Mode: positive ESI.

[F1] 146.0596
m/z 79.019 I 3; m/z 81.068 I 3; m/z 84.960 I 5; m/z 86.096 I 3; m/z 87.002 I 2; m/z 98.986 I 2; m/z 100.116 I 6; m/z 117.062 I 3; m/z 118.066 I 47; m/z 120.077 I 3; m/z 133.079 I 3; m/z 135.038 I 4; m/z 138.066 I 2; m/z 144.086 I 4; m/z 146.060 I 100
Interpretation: Best ion formula, uncertain: C9H8NO+. Confidence 0.70. RT 88 s.
Assigned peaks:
118.066 = C8H8N+
146.060 = C9H8NO+ precursor

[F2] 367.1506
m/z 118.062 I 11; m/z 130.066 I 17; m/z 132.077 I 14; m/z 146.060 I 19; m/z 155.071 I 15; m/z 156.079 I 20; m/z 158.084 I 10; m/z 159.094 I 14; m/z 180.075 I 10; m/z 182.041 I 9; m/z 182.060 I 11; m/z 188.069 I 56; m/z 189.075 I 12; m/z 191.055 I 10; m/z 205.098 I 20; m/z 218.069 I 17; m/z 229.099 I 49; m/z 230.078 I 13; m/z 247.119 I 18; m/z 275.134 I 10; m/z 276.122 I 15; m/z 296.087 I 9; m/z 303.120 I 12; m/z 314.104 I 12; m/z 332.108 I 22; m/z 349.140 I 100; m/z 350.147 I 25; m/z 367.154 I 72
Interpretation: Neutral losses: H2O to 349.140, C6H10O5 to 205.098. By mass alone: 156.079 C11H10N+. RT 89 s.

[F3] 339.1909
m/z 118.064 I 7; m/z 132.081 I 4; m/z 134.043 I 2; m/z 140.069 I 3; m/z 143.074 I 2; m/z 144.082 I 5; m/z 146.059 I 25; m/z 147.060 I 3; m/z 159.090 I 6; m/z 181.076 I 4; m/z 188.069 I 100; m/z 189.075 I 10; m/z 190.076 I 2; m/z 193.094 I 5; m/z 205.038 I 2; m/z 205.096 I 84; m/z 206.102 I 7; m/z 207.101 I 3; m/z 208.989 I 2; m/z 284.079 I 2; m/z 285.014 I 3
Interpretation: Ranked ion formulas (unconfirmed): C17H27N2O5+ 0.22. RT 89 s.

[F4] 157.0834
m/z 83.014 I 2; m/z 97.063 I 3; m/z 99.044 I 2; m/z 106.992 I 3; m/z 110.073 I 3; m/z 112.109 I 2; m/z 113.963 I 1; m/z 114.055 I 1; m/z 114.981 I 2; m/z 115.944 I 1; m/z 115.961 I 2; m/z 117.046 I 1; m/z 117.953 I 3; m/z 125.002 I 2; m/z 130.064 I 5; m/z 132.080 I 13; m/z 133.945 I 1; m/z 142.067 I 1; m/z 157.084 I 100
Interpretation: Best ion formula, uncertain: C6H14NaO3+. This spectrum alone may not be enough to confirm it. RT 90 s.

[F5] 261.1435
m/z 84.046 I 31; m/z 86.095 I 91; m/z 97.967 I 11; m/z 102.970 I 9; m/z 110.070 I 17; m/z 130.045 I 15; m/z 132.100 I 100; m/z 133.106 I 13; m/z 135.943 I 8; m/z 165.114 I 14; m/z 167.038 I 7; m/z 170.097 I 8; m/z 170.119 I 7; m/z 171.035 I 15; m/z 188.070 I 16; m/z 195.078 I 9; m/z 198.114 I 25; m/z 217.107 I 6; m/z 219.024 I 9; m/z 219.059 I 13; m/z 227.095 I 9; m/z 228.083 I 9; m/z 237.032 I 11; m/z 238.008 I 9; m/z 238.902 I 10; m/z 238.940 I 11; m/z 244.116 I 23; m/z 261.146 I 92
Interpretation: Neutral losses: NH3 to 244.116, C5H7NO3 to 132.100. By mass alone: 86.095 C5H12N+. Possible markers: 86.095 (leucine or isoleucine immonium). RT 90 s.

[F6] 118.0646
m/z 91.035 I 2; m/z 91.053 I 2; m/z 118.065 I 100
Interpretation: Best ion formula, uncertain: C8H8N+. Confidence 0.86. RT 93 s.
Assigned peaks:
91.053 = C7H7+
118.065 = C8H8N+ precursor

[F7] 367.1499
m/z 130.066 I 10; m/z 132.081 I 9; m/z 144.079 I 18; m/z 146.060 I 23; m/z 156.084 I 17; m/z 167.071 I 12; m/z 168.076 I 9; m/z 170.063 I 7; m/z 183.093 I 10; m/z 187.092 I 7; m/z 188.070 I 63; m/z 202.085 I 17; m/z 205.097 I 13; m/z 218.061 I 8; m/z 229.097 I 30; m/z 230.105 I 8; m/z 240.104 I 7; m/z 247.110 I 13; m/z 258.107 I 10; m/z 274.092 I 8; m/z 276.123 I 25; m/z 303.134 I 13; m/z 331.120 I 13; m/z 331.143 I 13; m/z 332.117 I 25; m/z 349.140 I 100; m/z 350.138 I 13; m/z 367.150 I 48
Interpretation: Ion formula C17H23N2O7+; adduct and structure open. RT 93 s.

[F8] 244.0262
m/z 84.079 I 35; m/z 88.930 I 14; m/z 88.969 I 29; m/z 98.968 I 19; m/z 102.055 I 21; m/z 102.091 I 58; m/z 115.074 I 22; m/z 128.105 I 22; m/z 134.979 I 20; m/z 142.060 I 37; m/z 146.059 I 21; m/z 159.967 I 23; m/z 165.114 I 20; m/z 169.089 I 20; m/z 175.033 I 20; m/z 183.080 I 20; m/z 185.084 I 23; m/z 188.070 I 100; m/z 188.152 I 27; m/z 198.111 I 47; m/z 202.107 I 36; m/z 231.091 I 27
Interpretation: Best ion formula, uncertain: C9H10NO5S+. A better scan would help confirm this. Some main peaks are unassigned, so the spectrum may be mixed. RT 95 s.

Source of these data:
Source: Homo sapiens
Mass spectrometer: maXis 4G
Preparation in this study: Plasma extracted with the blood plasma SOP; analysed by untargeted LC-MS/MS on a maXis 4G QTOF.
Material: blood plasma
Clinical group: liver cirrhosis
Data set: Nobel twin study blood plasma
